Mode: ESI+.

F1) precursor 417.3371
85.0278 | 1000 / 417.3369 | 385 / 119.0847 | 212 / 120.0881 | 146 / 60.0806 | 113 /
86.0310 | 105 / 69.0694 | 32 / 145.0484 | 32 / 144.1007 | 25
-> A weak lead: CAR 16:0;O, C23H45NO5, [M+H]+. The selected precursor is its M+1 isotope peak. RT = 6.7 min

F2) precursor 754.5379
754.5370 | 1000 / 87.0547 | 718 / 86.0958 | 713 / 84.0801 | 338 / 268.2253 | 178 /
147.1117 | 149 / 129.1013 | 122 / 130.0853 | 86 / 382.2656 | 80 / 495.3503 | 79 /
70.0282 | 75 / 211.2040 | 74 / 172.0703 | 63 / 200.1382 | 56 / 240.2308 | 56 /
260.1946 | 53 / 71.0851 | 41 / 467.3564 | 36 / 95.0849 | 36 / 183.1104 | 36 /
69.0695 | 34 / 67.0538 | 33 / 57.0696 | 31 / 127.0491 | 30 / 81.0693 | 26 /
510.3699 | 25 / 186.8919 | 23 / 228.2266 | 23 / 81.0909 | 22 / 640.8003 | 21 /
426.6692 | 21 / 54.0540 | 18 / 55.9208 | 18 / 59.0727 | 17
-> Likely formula C38H71N7O8 ([M+H]+, ion C38H72N7O8+). RT = 6.8 min.
Fragment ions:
754.5370 precursor
495.3503 C26H47N4O5+
268.2253 C16H30NO2+
260.1946 C12H26N3O3+
240.2308 C15H30NO+
211.2040 C14H27O+
200.1382 C9H18N3O2+
172.0703 C6H10N3O3+
147.1117 C6H15N2O2+
130.0853 C6H12NO2+
129.1013 C6H13N2O+
127.0491 C5H7N2O2+
95.0849 C7H11+
87.0547 C3H7N2O+
86.0958 C5H12N+
84.0801 C5H10N+
71.0851 C5H11+
70.0282 C3H4NO+
69.0695 C5H9+
67.0538 C5H7+
57.0696 C4H9+

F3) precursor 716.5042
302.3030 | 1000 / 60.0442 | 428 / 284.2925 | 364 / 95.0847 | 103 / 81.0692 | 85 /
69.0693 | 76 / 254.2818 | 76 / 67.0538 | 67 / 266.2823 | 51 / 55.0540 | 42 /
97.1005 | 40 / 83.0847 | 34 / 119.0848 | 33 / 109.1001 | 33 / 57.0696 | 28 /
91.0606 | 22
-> Ranked ion formulas (unconfirmed): C42H70NO8+ (score 0.85, explains 93%). If right, neutral C42H69NO8, [M+H]+. Under C42H70NO8+: fragments: 302.3030 C18H40NO2+, 284.2925 C18H38NO+, 266.2823 C18H36N+, 254.2818 C17H36N+, 95.0847 C7H11+, 81.0692 C6H9+, 69.0693 C5H9+, 67.0538 C5H7+, 60.0442 C2H6NO+, 55.0540 C4H7+. RT = 6.8 min

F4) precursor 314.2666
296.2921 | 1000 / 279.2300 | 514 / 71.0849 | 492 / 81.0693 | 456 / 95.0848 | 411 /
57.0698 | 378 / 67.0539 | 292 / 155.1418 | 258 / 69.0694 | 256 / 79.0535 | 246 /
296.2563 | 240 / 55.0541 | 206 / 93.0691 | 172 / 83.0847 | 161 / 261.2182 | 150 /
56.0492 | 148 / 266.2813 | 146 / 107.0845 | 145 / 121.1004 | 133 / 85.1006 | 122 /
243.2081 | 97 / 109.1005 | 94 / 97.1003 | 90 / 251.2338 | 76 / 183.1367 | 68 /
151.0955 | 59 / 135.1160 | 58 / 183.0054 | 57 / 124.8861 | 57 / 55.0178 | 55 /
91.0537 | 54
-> Composition C18H36NO3+; not identified further. RT = 7.0 min.
Fragment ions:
296.2563 C18H34NO2+ (loss of H2O)
279.2300 C18H31O2+ (loss of H2O + NH3)
261.2182 C18H29O+ (loss of 2 H2O + NH3)
243.2081 C18H27+ (loss of H9NO3)
183.1367 C11H19O2+ (loss of C7H17NO)
155.1418 C10H19O+ (loss of C8H17NO2)
135.1160 C10H15+ (loss of C8H21NO3)
121.1004 C9H13+ (loss of C9H23NO3)
109.1005 C8H13+
107.0845 C8H11+
97.1003 C7H13+
95.0848 C7H11+
93.0691 C7H9+
91.0537 C7H7+
85.1006 C6H13+
83.0847 C6H11+
81.0693 C6H9+
79.0535 C6H7+
71.0849 C5H11+
69.0694 C5H9+
67.0539 C5H7+
57.0698 C4H9+
56.0492 C3H6N+
55.0541 C4H7+
55.0178 C3H3O+

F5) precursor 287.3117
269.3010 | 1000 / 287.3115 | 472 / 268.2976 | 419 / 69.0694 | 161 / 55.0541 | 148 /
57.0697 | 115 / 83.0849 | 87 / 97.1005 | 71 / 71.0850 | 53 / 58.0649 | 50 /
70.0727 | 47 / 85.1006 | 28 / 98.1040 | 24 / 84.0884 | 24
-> Losses from the precursor: H2O to 269.3010. Low-mass fragments fit 83.0849 C6H11+, 71.0850 C5H11+, 69.0694 C5H9+, 58.0649 C3H8N+, 57.0697 C4H9+, 55.0541 C4H7+. RT = 7.0 min

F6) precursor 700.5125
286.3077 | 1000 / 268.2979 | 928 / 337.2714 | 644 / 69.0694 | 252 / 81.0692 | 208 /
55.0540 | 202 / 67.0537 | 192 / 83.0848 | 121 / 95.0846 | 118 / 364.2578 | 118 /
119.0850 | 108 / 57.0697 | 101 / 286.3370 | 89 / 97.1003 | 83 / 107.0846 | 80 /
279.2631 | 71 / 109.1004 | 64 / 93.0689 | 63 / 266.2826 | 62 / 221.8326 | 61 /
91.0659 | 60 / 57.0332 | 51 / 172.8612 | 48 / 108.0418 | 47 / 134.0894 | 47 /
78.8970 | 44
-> Ranked ion formulas (unconfirmed): C42H70NO7+ (score 0.28, explains 90%). Low-mass fragments fit 119.0850 C9H11+, 109.1004 C8H13+, 107.0846 C8H11+, 97.1003 C7H13+, 95.0846 C7H11+, 93.0689 C7H9+, 83.0848 C6H11+, 81.0692 C6H9+, 69.0694 C5H9+, 67.0537 C5H7+, 57.0697 C4H9+, 57.0332 C3H5O+, 55.0540 C4H7+. RT = 7.1 min

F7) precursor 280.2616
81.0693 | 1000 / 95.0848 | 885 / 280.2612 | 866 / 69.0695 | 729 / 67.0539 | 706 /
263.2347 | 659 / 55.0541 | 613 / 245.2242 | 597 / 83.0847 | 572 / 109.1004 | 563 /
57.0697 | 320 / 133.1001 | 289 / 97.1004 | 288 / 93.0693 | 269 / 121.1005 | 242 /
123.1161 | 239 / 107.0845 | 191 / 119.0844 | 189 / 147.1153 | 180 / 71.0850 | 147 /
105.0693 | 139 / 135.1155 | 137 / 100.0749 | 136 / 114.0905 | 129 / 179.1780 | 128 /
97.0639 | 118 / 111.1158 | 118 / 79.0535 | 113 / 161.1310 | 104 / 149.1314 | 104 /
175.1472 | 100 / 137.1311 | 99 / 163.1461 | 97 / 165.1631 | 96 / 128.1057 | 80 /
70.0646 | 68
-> A weak lead: FA 18:2 amide, C18H33NO, [M+H]+. RT = 7.1 min.
Fragment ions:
280.2612 precursor
263.2347 C18H31O+ (loss of NH3)
245.2242 C18H29+ (loss of H2O + NH3)
179.1780 C13H23+ (loss of C5H11NO)
165.1631 C12H21+ (loss of C6H13NO)
163.1461 C12H19+ (loss of C6H15NO)
149.1314 C11H17+ (loss of C7H17NO)
147.1153 C11H15+ (loss of C7H19NO)
137.1311 C10H17+ (loss of C8H17NO)
135.1155 C10H15+ (loss of C8H19NO)
133.1001 C10H13+ (loss of C8H21NO)
128.1057 C7H14NO+ (loss of C11H20)
123.1161 C9H15+ (loss of C9H19NO)
121.1005 C9H13+ (loss of C9H21NO)
119.0844 C9H11+ (loss of C9H23NO)
114.0905 C6H12NO+ (loss of C12H22)
111.1158 C8H15+ (loss of C10H19NO)
109.1004 C8H13+ (loss of C10H21NO)
107.0845 C8H11+ (loss of C10H23NO)
105.0693 C8H9+ (loss of C10H25NO)
100.0749 C5H10NO+ (loss of C13H24)
97.1004 C7H13+ (loss of C11H21NO)
97.0639 C6H9O+ (loss of C12H25N)
95.0848 C7H11+ (loss of C11H23NO)
93.0693 C7H9+ (loss of C11H25NO)
83.0847 C6H11+ (loss of C12H23NO)
81.0693 C6H9+ (loss of C12H25NO)
79.0535 C6H7+
71.0850 C5H11+
70.0646 C4H8N+
69.0695 C5H9+
67.0539 C5H7+
57.0697 C4H9+
55.0541 C4H7+

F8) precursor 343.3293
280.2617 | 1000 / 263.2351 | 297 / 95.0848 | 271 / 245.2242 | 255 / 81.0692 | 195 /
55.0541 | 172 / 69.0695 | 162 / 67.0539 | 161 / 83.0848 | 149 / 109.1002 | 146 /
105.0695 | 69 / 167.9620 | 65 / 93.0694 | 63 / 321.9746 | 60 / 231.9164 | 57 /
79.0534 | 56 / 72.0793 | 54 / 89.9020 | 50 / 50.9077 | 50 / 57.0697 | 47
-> Ranked ion formulas (unconfirmed): C20H43N2O2+ (score 0.28, explains 67%). Low-mass fragments fit 109.1002 C8H13+, 105.0695 C8H9+, 95.0848 C7H11+, 93.0694 C7H9+, 83.0848 C6H11+, 81.0692 C6H9+, 79.0534 C6H7+, 69.0695 C5H9+, 67.0539 C5H7+, 55.0541 C4H7+. RT = 7.1 min

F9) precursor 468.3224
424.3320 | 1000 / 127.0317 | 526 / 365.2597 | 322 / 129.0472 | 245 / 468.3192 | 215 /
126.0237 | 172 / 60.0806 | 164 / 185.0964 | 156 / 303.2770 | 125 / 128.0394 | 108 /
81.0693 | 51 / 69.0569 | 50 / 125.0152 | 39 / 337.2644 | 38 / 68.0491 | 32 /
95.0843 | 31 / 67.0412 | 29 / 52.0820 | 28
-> Ranked ion formulas (unconfirmed): C25H46N3O3S+ (score 0.39, explains 97%). Losses from the precursor: CO2 to 424.3320. Low-mass fragments fit 81.0693 C6H9+, 60.0806 C3H10N+. RT = 7.1 min

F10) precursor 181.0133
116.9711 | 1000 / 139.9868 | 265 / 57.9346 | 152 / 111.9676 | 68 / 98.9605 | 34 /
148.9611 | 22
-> Likely inorganic or metal-containing ion. RT = 7.1 min

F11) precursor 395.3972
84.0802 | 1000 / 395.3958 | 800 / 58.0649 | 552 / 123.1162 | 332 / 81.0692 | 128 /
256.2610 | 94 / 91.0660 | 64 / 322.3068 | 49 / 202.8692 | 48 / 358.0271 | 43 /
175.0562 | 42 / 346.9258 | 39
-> Likely N-(2,2,6,6-tetramethylpiperidin-4-yl)hexadecanamide, CCCCCCCCCCCCCCCC(=O)NC1CC(C)(C)NC(C)(C)C1 or a close isomer (C25H50N2O, [M+H]+). RT = 7.2 min.
Fragment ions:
395.3958 precursor
322.3068 C21H40NO+ (loss of C4H11N)
256.2610 C16H34NO+ (loss of C9H17N)
123.1162 C9H15+
84.0802 C5H10N+
81.0692 C6H9+
58.0649 C3H8N+
Ranked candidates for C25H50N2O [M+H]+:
N-(2,2,6,6-tetramethylpiperidin-4-yl)hexadecanamide, CCCCCCCCCCCCCCCC(=O)NC1CC(C)(C)NC(C)(C)C1 (0.70)
other (0.30)

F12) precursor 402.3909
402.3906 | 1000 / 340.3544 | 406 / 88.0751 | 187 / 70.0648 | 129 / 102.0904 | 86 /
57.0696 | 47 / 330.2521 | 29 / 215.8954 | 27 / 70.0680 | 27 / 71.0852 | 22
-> [M+H]+ of C24H51NO3; a weak lead is 2-[2-(2-hydroxyethoxy)ethyl-octadecylamino]ethanol, CCCCCCCCCCCCCCCCCCN(CCO)CCOCCO or something close to it. Likely class: Organonitrogen compounds. RT = 7.4 min.
Fragment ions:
402.3906 precursor
340.3544 C22H46NO+ (loss of C2H6O2)
102.0904 C5H12NO+
88.0751 C4H10NO+
71.0852 C5H11+
70.0648 C4H8N+
57.0696 C4H9+
Ranked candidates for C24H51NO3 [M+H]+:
2-[2-(2-hydroxyethoxy)ethyl-octadecylamino]ethanol, CCCCCCCCCCCCCCCCCCN(CCO)CCOCCO (0.64)
other (0.36)

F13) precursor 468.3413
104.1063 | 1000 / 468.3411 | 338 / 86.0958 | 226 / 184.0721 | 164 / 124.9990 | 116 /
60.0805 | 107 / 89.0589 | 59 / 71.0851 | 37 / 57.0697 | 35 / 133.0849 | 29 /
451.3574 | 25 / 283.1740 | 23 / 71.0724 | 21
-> Probably LPC O-15:0, C23H50NO6P, as [M+H]+. RT = 7.5 min.
Fragment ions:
468.3411 precursor
184.0721 C5H15NO4P+
124.9990 C2H6O4P+
104.1063 C5H14NO+
86.0958 C5H12N+
60.0805 C3H10N+

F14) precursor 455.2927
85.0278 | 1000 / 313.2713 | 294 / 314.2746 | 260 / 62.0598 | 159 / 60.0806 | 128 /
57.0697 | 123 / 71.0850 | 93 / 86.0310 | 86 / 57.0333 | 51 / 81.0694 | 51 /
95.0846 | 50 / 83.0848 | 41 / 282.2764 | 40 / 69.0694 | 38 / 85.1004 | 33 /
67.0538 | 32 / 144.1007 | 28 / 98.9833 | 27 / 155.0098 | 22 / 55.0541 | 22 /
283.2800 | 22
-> Probably LPE 16:0, C21H44NO7P, as [M+H]+. The selected precursor is its M+1 isotope peak. RT = 7.6 min

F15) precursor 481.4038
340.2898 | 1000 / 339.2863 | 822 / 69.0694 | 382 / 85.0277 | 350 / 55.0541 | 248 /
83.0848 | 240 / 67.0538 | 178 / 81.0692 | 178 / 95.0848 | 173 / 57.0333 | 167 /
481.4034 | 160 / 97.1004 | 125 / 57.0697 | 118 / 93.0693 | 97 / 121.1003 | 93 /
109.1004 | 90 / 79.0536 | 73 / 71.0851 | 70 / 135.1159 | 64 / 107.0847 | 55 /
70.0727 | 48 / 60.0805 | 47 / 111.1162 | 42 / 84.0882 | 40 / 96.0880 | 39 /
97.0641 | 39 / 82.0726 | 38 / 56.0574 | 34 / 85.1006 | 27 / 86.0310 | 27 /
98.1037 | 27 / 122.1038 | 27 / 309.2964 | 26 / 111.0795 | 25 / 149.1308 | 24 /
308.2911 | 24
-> Low-mass fragments fit 135.1159 C10H15+, 121.1003 C9H13+, 109.1004 C8H13+, 107.0847 C8H11+, 97.1004 C7H13+, 95.0848 C7H11+, 93.0693 C7H9+, 85.0277 C4H5O2+, 83.0848 C6H11+, 81.0692 C6H9+, 79.0536 C6H7+, 71.0851 C5H11+, 69.0694 C5H9+, 67.0538 C5H7+, 57.0697 C4H9+, 57.0333 C3H5O+, 55.0541 C4H7+. RT = 7.6 min

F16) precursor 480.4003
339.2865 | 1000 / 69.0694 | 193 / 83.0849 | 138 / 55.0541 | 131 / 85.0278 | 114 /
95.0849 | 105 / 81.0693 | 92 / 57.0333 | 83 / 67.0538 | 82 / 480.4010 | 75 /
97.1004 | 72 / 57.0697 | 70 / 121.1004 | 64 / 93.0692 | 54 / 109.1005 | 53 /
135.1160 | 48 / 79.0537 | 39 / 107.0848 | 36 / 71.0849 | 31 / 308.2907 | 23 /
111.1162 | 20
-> Ranked ion formulas (unconfirmed): C29H54NO4+ (score 0.75, explains 97%). Under C29H54NO4+: assigned ions: 339.2865 C21H39O3+, 135.1160 C10H15+, 121.1004 C9H13+, 109.1005 C8H13+, 97.1004 C7H13+, 95.0849 C7H11+, 93.0692 C7H9+, 85.0278 C4H5O2+, 83.0849 C6H11+, 81.0693 C6H9+, 69.0694 C5H9+, 67.0538 C5H7+, 57.0697 C4H9+, 57.0333 C3H5O+, 55.0541 C4H7+. RT = 7.6 min

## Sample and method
Sample origin: Homo sapiens
MS platform: Q Exactive
Treatment: before Trikafta
Clinical group: cystic fibrosis
Dataset: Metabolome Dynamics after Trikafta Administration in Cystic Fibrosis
